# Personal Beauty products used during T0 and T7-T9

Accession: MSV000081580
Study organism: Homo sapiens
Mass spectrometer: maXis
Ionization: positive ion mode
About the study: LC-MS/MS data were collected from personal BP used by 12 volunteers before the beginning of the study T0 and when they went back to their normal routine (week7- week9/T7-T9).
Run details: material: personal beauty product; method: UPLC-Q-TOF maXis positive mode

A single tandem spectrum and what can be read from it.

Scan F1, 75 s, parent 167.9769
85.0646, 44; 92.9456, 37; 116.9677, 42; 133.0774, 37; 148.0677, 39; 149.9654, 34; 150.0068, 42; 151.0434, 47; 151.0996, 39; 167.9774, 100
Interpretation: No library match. No formula scored well. Losses from the precursor: H2O to 149.9654, C2H5NO2 to 92.9456.
